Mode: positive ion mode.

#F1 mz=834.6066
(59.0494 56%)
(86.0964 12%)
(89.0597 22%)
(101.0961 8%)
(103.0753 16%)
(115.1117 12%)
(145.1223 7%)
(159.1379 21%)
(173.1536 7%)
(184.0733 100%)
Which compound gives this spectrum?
By mass alone: 173.1536 C10H21O2+, 159.1379 C9H19O2+, 145.1223 C8H17O2+, 115.1117 C7H15O+, 103.0753 C5H11O2+, 101.0961 C6H13O+, 89.0597 C4H9O2+, 86.0964 C5H12N+, 59.0494 C3H7O+. Possible markers: 89.0597 (polyethylene glycol unit). RT 7.2 min.

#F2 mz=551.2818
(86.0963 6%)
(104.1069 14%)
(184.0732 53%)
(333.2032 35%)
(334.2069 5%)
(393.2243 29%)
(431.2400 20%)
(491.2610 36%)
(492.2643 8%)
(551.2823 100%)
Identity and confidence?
Losses from the precursor: C2H4O2 to 491.2610. By mass alone: 104.1069 C5H14NO+, 86.0963 C5H12N+. Possible markers: 104.1069 (choline). RT 7.2 min.

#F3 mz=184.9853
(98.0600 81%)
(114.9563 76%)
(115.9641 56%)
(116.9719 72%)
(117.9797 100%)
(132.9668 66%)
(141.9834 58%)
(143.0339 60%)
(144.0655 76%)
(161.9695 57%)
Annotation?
Reads as inorganic or metal-containing ion. This scan alone may not settle the call. Confidence 0.78. RT 7.3 min.

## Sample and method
Organism or sample type: Baboon
Mass spectrometer: Q Exactive
Study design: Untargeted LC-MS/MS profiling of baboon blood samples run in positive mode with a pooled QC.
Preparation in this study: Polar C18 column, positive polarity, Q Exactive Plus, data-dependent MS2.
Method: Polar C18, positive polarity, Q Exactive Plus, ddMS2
Material: blood
Study: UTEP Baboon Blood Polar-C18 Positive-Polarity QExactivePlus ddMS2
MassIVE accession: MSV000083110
